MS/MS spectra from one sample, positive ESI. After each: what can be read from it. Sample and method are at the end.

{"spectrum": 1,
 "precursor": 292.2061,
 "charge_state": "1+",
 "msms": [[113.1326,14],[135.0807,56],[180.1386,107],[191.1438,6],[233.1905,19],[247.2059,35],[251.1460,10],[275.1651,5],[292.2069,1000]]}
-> Low-mass fragments fit 113.1326 C8H17+. Formula: undetermined. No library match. Retention 521 s.

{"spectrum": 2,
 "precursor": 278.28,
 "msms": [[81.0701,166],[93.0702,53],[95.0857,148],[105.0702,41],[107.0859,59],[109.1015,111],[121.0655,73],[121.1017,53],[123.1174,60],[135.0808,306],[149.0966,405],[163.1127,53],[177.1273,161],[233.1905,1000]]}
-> Formula: undetermined. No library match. Retention 522 s.

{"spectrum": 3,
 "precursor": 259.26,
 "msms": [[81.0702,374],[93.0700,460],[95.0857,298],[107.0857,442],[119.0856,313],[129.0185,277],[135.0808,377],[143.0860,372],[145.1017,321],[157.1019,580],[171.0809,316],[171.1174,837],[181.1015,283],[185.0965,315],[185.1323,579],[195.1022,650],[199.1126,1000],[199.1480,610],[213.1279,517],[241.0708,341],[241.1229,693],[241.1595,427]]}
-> Formula: undetermined. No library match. Retention 523 s.

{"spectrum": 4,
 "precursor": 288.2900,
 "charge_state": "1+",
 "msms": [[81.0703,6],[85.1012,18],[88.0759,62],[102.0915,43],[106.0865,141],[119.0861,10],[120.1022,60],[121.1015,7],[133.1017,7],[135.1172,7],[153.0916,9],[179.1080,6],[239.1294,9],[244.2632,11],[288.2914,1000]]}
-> Low-mass fragments fit 120.1022 C5H14NO2+, 106.0865 C4H12NO2+, 102.0915 C5H12NO+, 88.0759 C4H10NO+, 85.1012 C6H13+. Formula: undetermined. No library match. Retention 525 s.

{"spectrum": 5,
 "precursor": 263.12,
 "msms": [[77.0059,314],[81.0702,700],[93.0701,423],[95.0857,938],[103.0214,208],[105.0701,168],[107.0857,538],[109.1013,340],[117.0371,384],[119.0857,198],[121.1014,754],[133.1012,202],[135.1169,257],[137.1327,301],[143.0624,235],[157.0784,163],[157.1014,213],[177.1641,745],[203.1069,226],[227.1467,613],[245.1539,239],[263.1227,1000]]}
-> Low-mass fragments fit 157.1014 C12H13+, 137.1327 C10H17+, 135.1169 C10H15+, 133.1012 C10H13+, 121.1014 C9H13+, 119.0857 C9H11+, 109.1013 C8H13+, 107.0857 C8H11+, 105.0701 C8H9+, 95.0857 C7H11+, 93.0701 C7H9+, 81.0702 C6H9+. Formula: undetermined. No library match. Retention 526 s.

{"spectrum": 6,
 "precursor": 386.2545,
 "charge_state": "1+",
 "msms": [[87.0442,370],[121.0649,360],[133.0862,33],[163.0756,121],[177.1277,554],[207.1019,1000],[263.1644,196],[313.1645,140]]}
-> Low-mass fragments fit 121.0649 C8H9O+, 87.0442 C4H7O2+. Formula: undetermined. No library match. Retention 527 s.

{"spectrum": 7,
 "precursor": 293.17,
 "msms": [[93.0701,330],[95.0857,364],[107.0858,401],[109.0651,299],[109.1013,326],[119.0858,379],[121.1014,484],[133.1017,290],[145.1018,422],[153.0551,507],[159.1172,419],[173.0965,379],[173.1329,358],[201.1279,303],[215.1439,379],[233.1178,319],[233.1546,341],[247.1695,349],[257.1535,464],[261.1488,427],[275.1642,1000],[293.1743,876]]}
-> Low-mass fragments fit 173.1329 C13H17+, 159.1172 C12H15+, 145.1018 C11H13+, 133.1017 C10H13+, 121.1014 C9H13+, 119.0858 C9H11+, 109.1013 C8H13+, 109.0651 C7H9O+, 107.0858 C8H11+, 95.0857 C7H11+, 93.0701 C7H9+. Formula: undetermined. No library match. Retention 531 s.

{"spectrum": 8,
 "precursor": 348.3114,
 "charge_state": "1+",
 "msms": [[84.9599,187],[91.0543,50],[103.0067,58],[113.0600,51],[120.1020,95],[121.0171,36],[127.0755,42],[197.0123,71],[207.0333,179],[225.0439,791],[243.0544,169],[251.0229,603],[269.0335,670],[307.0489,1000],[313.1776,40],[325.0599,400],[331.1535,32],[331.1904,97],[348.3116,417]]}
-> Low-mass fragments fit 120.1020 C5H14NO2+, 113.0600 C6H9O2+. Formula: undetermined. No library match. Retention 535 s.

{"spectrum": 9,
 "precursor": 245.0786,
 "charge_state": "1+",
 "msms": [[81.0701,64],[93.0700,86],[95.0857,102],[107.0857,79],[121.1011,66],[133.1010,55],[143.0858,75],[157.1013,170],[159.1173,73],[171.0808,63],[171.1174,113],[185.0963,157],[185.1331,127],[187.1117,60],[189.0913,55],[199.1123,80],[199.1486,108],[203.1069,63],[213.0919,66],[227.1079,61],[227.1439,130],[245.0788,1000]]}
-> Low-mass fragments fit 143.0858 C11H11+, 133.1010 C10H13+, 121.1011 C9H13+, 107.0857 C8H11+, 95.0857 C7H11+, 93.0700 C7H9+, 81.0701 C6H9+. Formula: undetermined. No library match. Retention 536 s.

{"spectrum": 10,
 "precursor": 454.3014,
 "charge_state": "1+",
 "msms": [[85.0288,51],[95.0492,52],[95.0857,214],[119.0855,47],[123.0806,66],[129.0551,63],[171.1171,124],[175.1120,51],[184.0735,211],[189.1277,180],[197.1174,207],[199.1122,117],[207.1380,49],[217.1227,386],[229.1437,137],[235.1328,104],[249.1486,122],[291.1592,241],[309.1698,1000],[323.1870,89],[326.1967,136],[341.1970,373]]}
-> Low-mass fragments fit 171.1171 C13H15+, 129.0551 C6H9O3+, 123.0806 C8H11O+, 95.0857 C7H11+, 95.0492 C6H7O+, 85.0288 C4H5O2+. Formula: undetermined. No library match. Retention 538 s.

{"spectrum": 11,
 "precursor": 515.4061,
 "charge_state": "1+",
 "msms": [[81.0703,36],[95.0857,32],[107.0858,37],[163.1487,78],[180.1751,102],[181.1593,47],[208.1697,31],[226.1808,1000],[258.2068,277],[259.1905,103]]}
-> Low-mass fragments fit 163.1487 C12H19+. Formula: undetermined. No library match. Retention 546 s.

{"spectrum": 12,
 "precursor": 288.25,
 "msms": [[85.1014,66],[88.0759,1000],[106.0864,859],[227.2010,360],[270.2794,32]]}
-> Low-mass fragments fit 88.0759 C4H10NO+, 85.1014 C6H13+. Formula: undetermined. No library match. Retention 546 s.

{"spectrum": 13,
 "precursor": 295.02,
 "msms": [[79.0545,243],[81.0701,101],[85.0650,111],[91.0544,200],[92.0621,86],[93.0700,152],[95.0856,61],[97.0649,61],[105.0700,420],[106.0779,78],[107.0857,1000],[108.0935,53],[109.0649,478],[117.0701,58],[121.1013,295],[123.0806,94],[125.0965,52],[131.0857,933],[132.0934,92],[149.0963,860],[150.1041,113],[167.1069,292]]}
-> Low-mass fragments fit 109.0649 C7H9O+, 97.0649 C6H9O+, 93.0700 C7H9+, 91.0544 C7H7+, 85.0650 C5H9O+, 81.0701 C6H9+, 79.0545 C6H7+. Formula: undetermined. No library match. Retention 547 s.

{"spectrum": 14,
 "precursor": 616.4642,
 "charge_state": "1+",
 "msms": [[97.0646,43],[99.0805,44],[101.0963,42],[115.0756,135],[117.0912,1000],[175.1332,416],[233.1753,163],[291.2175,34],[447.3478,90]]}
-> Low-mass fragments fit 117.0912 C6H13O2+, 115.0756 C6H11O2+. Formula: undetermined. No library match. Retention 548 s.

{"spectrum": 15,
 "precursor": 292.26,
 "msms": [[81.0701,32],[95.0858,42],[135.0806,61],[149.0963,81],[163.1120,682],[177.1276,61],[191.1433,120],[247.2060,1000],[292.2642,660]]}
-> Formula: undetermined. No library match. Retention 552 s.

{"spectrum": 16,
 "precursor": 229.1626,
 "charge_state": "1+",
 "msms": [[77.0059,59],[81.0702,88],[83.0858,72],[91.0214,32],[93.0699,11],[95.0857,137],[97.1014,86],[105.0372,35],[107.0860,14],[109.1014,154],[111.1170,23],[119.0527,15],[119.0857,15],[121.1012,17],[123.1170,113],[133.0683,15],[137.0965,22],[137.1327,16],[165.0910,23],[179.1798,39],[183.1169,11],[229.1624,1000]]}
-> Low-mass fragments fit 137.1327 C10H17+, 123.1170 C9H15+, 111.1170 C8H15+, 109.1014 C8H13+, 97.1014 C7H13+, 95.0857 C7H11+, 83.0858 C6H11+, 81.0702 C6H9+. Formula: undetermined. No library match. Retention 553 s.

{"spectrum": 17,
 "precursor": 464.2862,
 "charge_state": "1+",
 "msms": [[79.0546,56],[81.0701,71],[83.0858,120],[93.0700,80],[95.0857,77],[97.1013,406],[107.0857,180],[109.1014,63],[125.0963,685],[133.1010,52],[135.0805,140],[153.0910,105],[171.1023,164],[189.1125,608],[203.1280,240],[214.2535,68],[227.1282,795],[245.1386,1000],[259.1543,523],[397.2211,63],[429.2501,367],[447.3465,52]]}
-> Low-mass fragments fit 171.1023 C9H15O3+, 135.0805 C9H11O+, 133.1010 C10H13+, 125.0963 C8H13O+, 109.1014 C8H13+, 107.0857 C8H11+, 97.1013 C7H13+, 95.0857 C7H11+, 93.0700 C7H9+, 83.0858 C6H11+, 81.0701 C6H9+, 79.0546 C6H7+. Formula: undetermined. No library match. Retention 554 s.

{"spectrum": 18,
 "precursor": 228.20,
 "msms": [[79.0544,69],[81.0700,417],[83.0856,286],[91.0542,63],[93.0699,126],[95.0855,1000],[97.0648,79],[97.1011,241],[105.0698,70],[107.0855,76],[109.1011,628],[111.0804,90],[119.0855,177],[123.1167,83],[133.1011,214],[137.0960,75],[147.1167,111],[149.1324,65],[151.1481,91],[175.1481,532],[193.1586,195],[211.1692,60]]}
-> Formula: undetermined. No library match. Retention 558 s.

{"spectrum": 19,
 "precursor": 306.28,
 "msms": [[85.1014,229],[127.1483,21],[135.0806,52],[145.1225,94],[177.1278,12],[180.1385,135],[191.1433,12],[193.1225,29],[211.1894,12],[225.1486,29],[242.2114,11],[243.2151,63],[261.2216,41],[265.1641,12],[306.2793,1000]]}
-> Low-mass fragments fit 135.0806 C9H11O+, 127.1483 C9H19+, 85.1014 C6H13+. Formula: undetermined. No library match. Retention 558 s.

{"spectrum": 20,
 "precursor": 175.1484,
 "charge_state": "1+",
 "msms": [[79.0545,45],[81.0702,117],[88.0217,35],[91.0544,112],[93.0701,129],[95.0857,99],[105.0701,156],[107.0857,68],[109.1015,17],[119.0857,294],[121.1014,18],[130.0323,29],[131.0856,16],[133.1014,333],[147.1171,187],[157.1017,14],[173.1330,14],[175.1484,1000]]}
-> Low-mass fragments fit 147.1171 C11H15+, 133.1014 C10H13+, 121.1014 C9H13+, 119.0857 C9H11+, 109.1015 C8H13+, 107.0857 C8H11+, 105.0701 C8H9+, 95.0857 C7H11+, 93.0701 C7H9+, 91.0544 C7H7+, 81.0702 C6H9+, 79.0545 C6H7+. Formula: undetermined. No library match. Retention 560 s.

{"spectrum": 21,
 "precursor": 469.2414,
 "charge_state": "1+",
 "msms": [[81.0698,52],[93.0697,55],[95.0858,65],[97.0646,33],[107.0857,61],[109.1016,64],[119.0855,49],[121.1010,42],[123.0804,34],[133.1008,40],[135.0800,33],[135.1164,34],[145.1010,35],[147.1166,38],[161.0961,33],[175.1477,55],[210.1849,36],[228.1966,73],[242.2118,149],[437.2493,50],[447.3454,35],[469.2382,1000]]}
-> Low-mass fragments fit 161.0961 C11H13O+, 145.1010 C11H13+, 123.0804 C8H11O+, 121.1010 C9H13+, 119.0855 C9H11+, 109.1016 C8H13+, 107.0857 C8H11+, 97.0646 C6H9O+, 95.0858 C7H11+, 93.0697 C7H9+, 81.0698 C6H9+. Formula: undetermined. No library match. Retention 560 s.

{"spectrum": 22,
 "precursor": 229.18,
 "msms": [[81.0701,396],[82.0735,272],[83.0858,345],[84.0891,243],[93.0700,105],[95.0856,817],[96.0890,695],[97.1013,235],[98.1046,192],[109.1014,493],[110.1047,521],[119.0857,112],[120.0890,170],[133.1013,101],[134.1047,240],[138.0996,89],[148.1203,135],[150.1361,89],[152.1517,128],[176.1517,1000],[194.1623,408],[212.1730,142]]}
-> Low-mass fragments fit 109.1014 C8H13+, 97.1013 C7H13+, 95.0856 C7H11+, 83.0858 C6H11+, 81.0701 C6H9+. Formula: undetermined. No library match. Retention 561 s.

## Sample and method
Source given for the study: environmental samples
Instrument: Q Exactive
Material: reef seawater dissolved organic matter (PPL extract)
Extract: solid-phase extraction (PPL)
Setting: coral reef, Moorea
Study: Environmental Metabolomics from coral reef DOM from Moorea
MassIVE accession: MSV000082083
